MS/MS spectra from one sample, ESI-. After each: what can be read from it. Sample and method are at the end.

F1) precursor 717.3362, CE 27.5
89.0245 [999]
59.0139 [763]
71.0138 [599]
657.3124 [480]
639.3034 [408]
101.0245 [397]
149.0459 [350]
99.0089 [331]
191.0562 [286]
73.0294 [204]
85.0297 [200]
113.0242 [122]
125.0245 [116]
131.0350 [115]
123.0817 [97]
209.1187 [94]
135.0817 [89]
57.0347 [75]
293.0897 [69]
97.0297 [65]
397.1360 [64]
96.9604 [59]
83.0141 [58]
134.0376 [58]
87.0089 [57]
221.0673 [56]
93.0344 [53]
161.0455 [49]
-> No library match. Formula: undetermined. Fragments with one fitting formula: 149.0459 C5H9O5-, 101.0245 C4H5O3-, 99.0089 C4H3O3-, 89.0245 C3H5O3-, 85.0297 C4H5O2-, 73.0294 C3H5O2-, 71.0138 C3H3O2-, 59.0139 C2H3O2-. Often a marker: 89.0245 (lactate); isomers are possible.

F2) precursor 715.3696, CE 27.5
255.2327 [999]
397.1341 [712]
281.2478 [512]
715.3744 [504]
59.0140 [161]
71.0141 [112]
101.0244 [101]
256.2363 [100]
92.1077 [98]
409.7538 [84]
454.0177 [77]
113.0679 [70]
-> Assigned ions: 397.1341 C15H25O12-, 281.2478 C18H33O2-, 255.2327 C16H31O2-. Best ion formula, uncertain: C39H55O12-.

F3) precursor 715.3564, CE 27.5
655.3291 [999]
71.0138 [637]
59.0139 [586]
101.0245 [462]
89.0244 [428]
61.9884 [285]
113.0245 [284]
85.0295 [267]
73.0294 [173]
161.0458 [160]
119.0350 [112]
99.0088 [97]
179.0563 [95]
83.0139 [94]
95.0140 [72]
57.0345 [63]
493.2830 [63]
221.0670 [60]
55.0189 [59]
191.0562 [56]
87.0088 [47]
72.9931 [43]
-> Assigned ions: 101.0245 C4H5O3-, 89.0244 C3H5O3-, 71.0138 C3H3O2-, 59.0139 C2H3O2-. Best ion formula, uncertain: C35H55O15-.

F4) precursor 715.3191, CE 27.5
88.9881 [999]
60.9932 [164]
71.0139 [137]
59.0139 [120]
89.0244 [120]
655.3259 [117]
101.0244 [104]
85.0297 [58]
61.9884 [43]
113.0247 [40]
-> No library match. Formula candidates: C35H47N4O12- 0.17. Fragments with one fitting formula: 101.0244 C4H5O3-, 89.0244 C3H5O3-, 85.0297 C4H5O2-, 71.0139 C3H3O2-, 59.0139 C2H3O2-.

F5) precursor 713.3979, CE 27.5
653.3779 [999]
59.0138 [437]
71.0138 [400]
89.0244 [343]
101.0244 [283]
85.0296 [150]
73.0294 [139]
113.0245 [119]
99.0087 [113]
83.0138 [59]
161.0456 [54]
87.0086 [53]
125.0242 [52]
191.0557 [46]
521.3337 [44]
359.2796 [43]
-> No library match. Formula candidates: C33H61O16- 0.51. Assuming C33H61O16-: assigned ions: 653.3779 C31H57O14-, 101.0244 C4H5O3-, 89.0244 C3H5O3-, 85.0296 C4H5O2-, 71.0138 C3H3O2-, 59.0138 C2H3O2-. Losses from the precursor: C2H4O2 to 653.3779.

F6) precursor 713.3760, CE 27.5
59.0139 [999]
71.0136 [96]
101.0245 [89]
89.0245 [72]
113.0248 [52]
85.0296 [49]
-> Assigned ions: 71.0136 C3H3O2-, 59.0139 C2H3O2-. Ion C36H57O14-, likely [M-H]- of C36H58O14; structure open.

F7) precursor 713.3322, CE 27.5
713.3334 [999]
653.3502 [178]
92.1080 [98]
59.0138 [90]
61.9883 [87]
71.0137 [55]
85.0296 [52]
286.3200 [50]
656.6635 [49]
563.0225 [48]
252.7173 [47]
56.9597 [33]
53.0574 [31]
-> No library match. Formula: undetermined. Fragments with one fitting formula: 85.0296 C4H5O2-, 71.0137 C3H3O2-, 59.0138 C2H3O2-.

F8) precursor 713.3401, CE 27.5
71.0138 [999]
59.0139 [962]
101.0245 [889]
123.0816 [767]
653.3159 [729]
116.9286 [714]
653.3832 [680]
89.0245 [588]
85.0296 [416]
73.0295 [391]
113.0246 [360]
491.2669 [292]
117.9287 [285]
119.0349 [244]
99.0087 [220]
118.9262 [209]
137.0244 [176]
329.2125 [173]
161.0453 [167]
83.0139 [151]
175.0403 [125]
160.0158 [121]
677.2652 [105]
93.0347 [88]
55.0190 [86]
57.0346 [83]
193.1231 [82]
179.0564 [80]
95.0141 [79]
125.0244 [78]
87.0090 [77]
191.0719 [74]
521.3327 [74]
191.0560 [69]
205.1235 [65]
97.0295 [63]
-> Fragment formulas: 71.0138 C3H3O2-, 59.0139 C2H3O2-. Best ion formula, uncertain: C35H53O15-.

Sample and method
Species named by the depositors: Crataegus pinnatifida
MS platform: Q Exactive
Study: Reference metabolome of Crataegus pinnatifida, several tissues, redundant spectra removed
